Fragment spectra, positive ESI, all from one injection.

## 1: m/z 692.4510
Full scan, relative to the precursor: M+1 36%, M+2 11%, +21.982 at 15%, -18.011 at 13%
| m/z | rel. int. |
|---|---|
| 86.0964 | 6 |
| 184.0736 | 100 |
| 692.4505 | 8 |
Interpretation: Best ion formula, uncertain: C35H67NO10P+. Elutes at 1.7 min. Collision energy 30.
Peaks:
- 692.4505 precursor
- 184.0736 C5H15NO4P+
- 86.0964 C5H12N+

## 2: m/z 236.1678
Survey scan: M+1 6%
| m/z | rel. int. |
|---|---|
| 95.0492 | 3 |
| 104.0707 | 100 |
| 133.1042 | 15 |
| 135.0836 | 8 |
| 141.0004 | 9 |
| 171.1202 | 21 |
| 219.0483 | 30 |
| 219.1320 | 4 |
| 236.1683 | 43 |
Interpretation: Ranked ion formulas (unconfirmed): C11H26NO2S+, score 0.70. Under C11H26NO2S+: fragment formulas: 171.1202 C10H19S+, 135.0836 C6H15OS+, 133.1042 C7H17S+, 104.0707 C4H10NO2+. Elutes at 1.7 min. Collision energy 30.

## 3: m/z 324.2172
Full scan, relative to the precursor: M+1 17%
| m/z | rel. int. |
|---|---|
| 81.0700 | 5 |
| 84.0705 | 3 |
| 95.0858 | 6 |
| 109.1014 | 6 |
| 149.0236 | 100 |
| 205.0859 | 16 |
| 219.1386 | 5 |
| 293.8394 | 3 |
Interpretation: [M+NH4]+ of C18H26O4; probably Dipentyl phthalate, CCCCCOC(=O)c1ccccc1C(=O)OCCCCC or a near isomer. Likely class: Benzene and substituted derivatives. Elutes at 1.7 min. Collision energy 30.
Peaks:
- 219.1386 C14H19O2+ (loss of C4H11NO2)
- 149.0236 C8H5O3+ (loss of C10H25NO)
- 109.1014 C8H13+
- 95.0858 C7H11+
- 81.0700 C6H9+

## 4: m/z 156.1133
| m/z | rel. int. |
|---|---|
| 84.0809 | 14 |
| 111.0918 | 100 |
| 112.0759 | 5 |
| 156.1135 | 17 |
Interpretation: C7H14N3O+; most likely C7H13N3O as [M+H]+. No structure assigned. Elutes at 1.8 min. Collision energy 30.
Peaks:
- 156.1135 precursor
- 112.0759 C6H10NO+ (loss of CH4N2)
- 111.0918 C6H11N2+ (loss of CH3NO)
- 84.0809 C5H10N+ (loss of C2H4N2O)

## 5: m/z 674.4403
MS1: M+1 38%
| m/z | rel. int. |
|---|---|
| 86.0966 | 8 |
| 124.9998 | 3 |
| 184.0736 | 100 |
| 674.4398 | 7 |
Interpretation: Best ion formula, uncertain: C35H65NO9P+. Elutes at 1.8 min. Collision energy 30.
Peaks:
- 674.4398 precursor
- 184.0736 C5H15NO4P+
- 86.0966 C5H12N+

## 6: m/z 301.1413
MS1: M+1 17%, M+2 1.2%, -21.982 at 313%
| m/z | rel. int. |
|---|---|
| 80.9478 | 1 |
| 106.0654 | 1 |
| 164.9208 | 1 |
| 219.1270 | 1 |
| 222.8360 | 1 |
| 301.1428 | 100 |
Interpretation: Ion formula C16H22NaO4+; adduct and structure open. This scan alone may not settle the call. Elutes at 1.8 min. Collision energy 30.

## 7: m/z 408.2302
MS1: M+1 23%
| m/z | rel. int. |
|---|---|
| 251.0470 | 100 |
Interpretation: [M+NH4]+ of C22H31O4P; a weak lead is Isodecyl diphenyl phosphate, CC(C)CCCCCCCOP(=O)(Oc1ccccc1)Oc1ccccc1 or something close to it. Elutes at 1.8 min. Collision energy 30.
Peaks:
- 251.0470 C12H12O4P+ (loss of C10H23N)
Ranked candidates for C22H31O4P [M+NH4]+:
- 0.19 Isodecyl diphenyl phosphate, CC(C)CCCCCCCOP(=O)(Oc1ccccc1)Oc1ccccc1
- 0.81 not listed

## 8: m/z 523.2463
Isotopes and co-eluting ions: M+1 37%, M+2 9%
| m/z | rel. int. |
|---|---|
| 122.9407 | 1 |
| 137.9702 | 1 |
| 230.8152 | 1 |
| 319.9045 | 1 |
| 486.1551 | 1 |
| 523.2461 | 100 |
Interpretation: Ion formula C29H40KO6+; adduct and structure open. This ion alone may not settle the call. Elutes at 1.9 min. Collision energy 30.

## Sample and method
Species: Arabidopsis thaliana
Acquired on: Thermo Q Exactive HF hybrid Orbitrap
Run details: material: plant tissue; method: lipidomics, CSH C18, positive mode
Dataset: Arabidopsis Nit1 knockout metabolomics
